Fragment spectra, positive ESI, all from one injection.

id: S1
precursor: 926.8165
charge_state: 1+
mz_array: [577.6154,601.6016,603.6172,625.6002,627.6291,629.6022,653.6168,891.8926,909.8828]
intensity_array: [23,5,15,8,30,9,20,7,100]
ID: Tentative composition C59H108NO6+. Some main peaks are unassigned, so the spectrum may be mixed. Eluted at 1677 s.

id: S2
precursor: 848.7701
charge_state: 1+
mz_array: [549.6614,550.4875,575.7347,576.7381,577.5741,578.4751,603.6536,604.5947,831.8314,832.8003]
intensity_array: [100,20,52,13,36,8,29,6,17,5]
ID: Tentative composition C53H102NO6+. A better scan would help confirm this. Eluted at 1659 s.

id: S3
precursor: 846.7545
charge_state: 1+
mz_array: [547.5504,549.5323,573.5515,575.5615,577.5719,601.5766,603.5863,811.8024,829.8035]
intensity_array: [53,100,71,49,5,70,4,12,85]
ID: Tentative composition C53H100NO6+. Eluted at 1639 s.

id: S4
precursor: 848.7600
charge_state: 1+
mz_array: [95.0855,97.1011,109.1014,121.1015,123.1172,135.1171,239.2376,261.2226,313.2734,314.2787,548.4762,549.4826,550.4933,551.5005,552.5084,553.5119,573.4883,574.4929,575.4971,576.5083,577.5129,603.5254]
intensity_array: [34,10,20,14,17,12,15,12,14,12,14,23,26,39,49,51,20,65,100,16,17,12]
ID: Ion formula C53H100NO6+; adduct and structure open. The selected precursor is its M+2 isotope peak. Eluted at 1646 s.

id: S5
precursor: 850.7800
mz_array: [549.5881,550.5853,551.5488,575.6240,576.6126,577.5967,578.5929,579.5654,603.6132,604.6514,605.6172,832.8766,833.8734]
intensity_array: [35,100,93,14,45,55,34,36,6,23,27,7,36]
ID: Tentative composition C53H102NO6+. The selected precursor is its M+2 isotope peak. Eluted at 1662 s.

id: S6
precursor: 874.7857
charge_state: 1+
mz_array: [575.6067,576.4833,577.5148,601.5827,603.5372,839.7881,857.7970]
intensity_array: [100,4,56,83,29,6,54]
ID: Tentative composition C55H104NO6+. Eluted at 1663 s.

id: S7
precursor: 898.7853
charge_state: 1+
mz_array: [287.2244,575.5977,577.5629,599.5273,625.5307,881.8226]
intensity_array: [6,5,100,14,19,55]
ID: Tentative composition C57H104NO6+. Eluted at 1661 s.

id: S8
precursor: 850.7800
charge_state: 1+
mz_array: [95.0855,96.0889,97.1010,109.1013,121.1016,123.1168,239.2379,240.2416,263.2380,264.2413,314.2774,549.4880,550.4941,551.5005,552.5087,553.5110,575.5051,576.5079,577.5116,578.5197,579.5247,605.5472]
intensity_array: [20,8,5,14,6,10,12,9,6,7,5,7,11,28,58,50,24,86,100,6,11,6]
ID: Tentative composition C53H102NO6+. The selected precursor is its M+2 isotope peak. Eluted at 1670 s.

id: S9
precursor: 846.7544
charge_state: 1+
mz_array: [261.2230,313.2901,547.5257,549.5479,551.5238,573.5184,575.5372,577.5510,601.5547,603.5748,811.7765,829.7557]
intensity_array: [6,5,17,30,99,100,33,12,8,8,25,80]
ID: Tentative composition C53H100NO6+. A better scan would help confirm this. Eluted at 1649 s.

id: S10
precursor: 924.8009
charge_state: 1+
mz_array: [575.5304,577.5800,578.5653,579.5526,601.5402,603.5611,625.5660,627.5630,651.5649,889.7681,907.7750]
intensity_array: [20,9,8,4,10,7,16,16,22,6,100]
ann: ["C37H69NO3+•",null,"C41H72N+","C41H71O+","C36H73O6+",null,null,null,null,"C59H101O5+ loss of H2O + NH3","C59H103O6+ loss of NH3"]
ID: Tentative composition C59H106NO6+. A better scan would help confirm this. Eluted at 1652 s.

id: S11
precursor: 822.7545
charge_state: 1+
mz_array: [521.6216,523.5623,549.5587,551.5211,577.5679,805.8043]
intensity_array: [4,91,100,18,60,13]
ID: Ion formula C51H100NO6+; adduct and structure open. A better scan would help confirm this. Eluted at 1661 s.

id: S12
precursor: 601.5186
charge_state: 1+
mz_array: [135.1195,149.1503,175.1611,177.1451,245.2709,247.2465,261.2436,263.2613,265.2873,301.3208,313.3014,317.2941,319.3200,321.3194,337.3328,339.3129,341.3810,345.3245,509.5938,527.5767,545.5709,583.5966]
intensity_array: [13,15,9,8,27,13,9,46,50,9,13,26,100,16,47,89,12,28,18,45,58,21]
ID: Tentative composition C39H69O4+. A better scan would help confirm this. Eluted at 1676 s.

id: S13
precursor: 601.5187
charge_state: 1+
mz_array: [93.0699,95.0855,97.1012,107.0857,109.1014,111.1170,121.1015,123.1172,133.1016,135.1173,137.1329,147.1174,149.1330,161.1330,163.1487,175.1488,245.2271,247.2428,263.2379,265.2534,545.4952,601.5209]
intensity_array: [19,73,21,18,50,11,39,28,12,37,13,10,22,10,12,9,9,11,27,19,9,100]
ann: ["C7H9+","C7H11+","C7H13+","C8H11+","C8H13+","C8H15+","C9H13+","C9H15+","C10H13+","C10H15+","C10H17+","C11H15+","C11H17+","C12H17+","C12H19+","C13H19+","C18H29+","C18H31+","C18H31O+","C18H33O+","C36H65O3+ loss of C3H4O","precursor"]
ID: Tentative composition C39H69O4+. Eluted at 1665 s.

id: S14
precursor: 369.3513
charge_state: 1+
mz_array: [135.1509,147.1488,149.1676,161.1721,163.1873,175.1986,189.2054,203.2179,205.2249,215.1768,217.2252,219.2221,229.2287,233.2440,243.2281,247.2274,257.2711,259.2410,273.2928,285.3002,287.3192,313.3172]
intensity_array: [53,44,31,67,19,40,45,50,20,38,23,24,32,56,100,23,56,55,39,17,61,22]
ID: Ion formula C27H45+; adduct and structure open. A better scan would help confirm this. Some main peaks are unassigned, so the spectrum may be mixed. Eluted at 1675 s.

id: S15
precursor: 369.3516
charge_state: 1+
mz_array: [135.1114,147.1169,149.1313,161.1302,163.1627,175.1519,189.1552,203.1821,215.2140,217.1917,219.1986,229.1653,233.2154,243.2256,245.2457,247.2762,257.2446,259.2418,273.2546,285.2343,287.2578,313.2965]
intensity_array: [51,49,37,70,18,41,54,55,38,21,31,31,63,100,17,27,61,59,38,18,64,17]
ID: Tentative composition C27H45+. A better scan would help confirm this. Some main peaks are unassigned, so the spectrum may be mixed. Eluted at 1684 s.

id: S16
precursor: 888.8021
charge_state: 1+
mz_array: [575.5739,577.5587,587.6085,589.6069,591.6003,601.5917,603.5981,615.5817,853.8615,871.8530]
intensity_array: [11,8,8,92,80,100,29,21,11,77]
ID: Tentative composition C56H106NO6+. Eluted at 1686 s.

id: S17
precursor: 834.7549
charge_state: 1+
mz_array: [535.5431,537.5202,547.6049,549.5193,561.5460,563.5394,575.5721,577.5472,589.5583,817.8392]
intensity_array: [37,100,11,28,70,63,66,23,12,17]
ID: Tentative composition C52H100NO6+. Eluted at 1654 s.

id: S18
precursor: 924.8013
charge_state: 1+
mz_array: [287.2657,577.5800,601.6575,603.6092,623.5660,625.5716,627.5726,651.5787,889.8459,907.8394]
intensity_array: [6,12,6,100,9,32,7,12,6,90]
ann: [null,null,null,"C41H79O2+",null,null,"C42H75O3+",null,null,null]
ID: Tentative composition C59H106NO6+. Eluted at 1661 s.

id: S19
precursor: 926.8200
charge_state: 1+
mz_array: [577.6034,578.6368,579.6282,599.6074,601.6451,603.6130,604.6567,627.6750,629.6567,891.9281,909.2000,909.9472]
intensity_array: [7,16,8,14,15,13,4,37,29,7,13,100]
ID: Tentative composition C59H108NO6+. A better scan would help confirm this. Eluted at 1669 s.

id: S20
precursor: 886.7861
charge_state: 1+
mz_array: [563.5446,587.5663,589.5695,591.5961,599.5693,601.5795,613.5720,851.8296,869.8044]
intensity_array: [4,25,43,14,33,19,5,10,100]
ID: Tentative composition C56H104NO6+. Eluted at 1659 s.

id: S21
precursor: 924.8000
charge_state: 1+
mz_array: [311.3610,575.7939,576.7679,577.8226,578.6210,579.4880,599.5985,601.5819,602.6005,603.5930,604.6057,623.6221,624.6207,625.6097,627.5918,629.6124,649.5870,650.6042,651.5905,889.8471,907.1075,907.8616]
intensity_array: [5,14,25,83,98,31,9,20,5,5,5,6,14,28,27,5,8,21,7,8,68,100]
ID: Tentative composition C59H106NO6+. Some main peaks are unassigned, so the spectrum may be mixed. Eluted at 1644 s.

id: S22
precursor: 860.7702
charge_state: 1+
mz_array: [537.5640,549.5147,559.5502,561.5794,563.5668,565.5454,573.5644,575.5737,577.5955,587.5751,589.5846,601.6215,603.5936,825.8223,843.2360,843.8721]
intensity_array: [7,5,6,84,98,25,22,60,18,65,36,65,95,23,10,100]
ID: Tentative composition C54H102NO6+. Eluted at 1660 s.

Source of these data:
MS platform: LTQ Velos ETD
Study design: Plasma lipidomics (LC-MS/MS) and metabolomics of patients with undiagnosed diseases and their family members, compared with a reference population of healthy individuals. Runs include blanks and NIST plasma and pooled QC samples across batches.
Run type: pooled QC
Method: LC-MS/MS lipidomics, positive mode
Study: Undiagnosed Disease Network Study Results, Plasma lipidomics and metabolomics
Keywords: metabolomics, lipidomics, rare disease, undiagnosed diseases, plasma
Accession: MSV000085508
